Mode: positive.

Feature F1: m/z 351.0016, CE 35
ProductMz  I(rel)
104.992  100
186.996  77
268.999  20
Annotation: Reads as salt cluster ion (C8H12O8Na5+). Retention time: 7.3 min.

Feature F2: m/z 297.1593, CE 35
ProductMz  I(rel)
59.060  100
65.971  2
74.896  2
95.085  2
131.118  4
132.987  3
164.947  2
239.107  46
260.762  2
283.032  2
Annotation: Tentative formulas, best first: C18H21N2O2+ (63% of fragment height). If right, neutral C18H20N2O2, [M+H]+. Under C18H21N2O2+: fragment formulas: 239.107 C16H15O2+, 59.060 C2H7N2+. Retention time: 7.2 min.

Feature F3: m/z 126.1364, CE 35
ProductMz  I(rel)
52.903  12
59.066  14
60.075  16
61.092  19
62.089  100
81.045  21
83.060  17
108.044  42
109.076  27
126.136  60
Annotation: Not annotated. Retention time: 7.3 min.

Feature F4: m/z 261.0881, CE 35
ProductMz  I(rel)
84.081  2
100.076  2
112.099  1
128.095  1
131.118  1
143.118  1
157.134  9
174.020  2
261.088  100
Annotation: Likely 4-(2-Hydroxyethyl)-1-piperazineethanesulfonic acid, O=S(=O)(O)CCN1CCN(CCO)CC1 (C8H18N2O4S, [M+Na]+). Class: Diazinanes. Retention time: 7.3 min.
Fragment ions: 84.081 C5H10N+ (loss of C3H8NNaO4S); 100.076 C5H10NO+ (loss of C3H8NNaO3S); 131.118 C6H15N2O+ (loss of C2H3NaO3S); 143.118 C7H15N2O+ (loss of CH3NaO3S); 157.134 C8H17N2O+ (loss of HNaO3S); 174.020 C4H9NNaO3S+ (loss of C4H9NO); 261.088 C8H18N2NaO4S+ precursor
Possible structures for C8H18N2O4S [M+Na]+ (probability): 4-(2-Hydroxyethyl)-1-piperazineethanesulfonic acid, O=S(=O)(O)CCN1CCN(CCO)CC1: 0.88; none of these: 0.12

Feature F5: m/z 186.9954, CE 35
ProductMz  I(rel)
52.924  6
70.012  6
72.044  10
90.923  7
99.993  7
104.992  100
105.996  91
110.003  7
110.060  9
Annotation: Reads as salt cluster ion (C4H6O4Na3+). This scan alone may not settle the call. Retention time: 7.3 min.

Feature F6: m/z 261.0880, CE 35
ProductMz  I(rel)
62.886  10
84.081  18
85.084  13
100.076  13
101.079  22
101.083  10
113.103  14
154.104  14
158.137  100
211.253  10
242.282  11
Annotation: The ion is C8H18N2NaO4S+. Another ion of the same compound would help confirm this. Much of the strong signal is not assigned to this ion. Retention time: 7.3 min.

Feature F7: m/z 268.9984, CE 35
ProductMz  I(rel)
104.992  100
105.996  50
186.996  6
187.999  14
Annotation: Reads as salt cluster ion (C6H9O6Na4+). Retention time: 7.3 min.

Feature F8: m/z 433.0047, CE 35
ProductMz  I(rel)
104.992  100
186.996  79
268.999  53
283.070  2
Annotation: Reads as salt cluster ion (C10H15O10Na6+). Retention time: 7.2 min.

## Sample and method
Species: Homo sapiens
MS platform: Thermo Orbitrap Fusion Lumos Tribrid
Method: HILIC positive mode
Material: pre-infusion CD19 CAR-T cells
Clinical group: leukemia
Sample: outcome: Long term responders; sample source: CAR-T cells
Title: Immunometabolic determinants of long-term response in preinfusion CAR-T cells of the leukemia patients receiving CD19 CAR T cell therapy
